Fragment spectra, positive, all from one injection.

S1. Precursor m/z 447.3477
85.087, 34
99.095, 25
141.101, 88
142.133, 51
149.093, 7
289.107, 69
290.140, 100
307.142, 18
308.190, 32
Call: Best ion formula, uncertain: C28H47O4+. This scan alone may not settle the call. Much of the strong signal is not assigned to this ion. Retention 31.0 min.

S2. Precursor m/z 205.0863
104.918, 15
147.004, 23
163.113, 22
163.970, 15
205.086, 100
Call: Composition C12H13O3+; not identified further. This scan alone may not settle the call. Retention 31.1 min.

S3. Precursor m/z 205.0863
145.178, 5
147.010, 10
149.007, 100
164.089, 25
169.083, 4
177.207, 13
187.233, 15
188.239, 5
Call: Composition C12H13O3+; not identified further. This scan alone may not settle the call. Much of the strong signal is not assigned to this ion. Retention 31.1 min.

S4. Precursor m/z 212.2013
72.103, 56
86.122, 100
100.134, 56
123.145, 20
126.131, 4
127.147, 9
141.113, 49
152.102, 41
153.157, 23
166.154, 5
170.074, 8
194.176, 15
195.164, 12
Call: Best ion formula, uncertain: C13H26NO+. Much of the strong signal is not assigned to this ion. Retention 31.2 min.

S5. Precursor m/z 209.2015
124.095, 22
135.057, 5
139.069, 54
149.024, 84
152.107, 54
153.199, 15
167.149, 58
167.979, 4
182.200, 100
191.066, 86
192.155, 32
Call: Likely siloxane background ion. This scan alone may not settle the call. Retention 31.2 min.

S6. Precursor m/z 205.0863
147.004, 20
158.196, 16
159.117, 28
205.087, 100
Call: Best ion formula, uncertain: C12H13O3+. This scan alone may not settle the call. Retention 31.3 min.

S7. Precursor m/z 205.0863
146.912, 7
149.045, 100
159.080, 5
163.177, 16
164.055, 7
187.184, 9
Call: Best ion formula, uncertain: C12H13O3+. This scan alone may not settle the call. Much of the strong signal is not assigned to this ion. Retention 31.3 min.

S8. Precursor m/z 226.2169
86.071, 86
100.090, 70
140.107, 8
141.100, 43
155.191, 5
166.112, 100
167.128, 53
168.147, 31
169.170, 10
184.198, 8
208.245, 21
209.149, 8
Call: Small ions: 140.107 C8H14NO+. Retention 31.3 min.

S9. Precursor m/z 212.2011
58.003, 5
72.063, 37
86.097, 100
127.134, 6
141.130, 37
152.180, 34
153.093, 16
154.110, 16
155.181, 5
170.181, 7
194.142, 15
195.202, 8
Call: Best ion formula, uncertain: C13H26NO+. Retention 31.4 min.

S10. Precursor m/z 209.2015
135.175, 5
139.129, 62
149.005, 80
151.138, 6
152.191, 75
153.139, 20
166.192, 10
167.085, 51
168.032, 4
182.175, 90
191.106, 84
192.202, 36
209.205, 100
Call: Precursor loses C4H8 to 153.139. Small ions: 153.139 C9H17N2+. Retention 31.4 min.

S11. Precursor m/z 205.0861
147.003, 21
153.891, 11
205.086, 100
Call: Best ion formula, uncertain: C12H13O3+. This scan alone may not settle the call. Retention 31.4 min.

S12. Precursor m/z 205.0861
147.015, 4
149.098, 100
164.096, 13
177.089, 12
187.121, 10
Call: Best ion formula, uncertain: C12H13O3+. Much of the strong signal is not assigned to this ion. Retention 31.5 min.

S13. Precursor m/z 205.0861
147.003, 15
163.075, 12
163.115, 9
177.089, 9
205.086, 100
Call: Best ion formula, uncertain: C12H13O3+. This scan alone may not settle the call. Retention 31.6 min.

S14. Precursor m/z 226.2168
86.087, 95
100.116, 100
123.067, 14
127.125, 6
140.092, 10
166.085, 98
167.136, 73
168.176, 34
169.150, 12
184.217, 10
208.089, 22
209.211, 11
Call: Best ion formula, uncertain: C14H28NO+. This scan alone may not settle the call. Much of the strong signal is not assigned to this ion. Retention 31.6 min.

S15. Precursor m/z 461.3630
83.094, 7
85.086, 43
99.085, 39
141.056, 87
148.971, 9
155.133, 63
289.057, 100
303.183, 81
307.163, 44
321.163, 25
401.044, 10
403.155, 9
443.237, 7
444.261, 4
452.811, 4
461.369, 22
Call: Best ion formula, uncertain: C29H49O4+. Another ion of the same compound would help confirm this. Much of the strong signal is not assigned to this ion. Retention 31.7 min.

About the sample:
MS platform: LTQ Velos ETD
Sample: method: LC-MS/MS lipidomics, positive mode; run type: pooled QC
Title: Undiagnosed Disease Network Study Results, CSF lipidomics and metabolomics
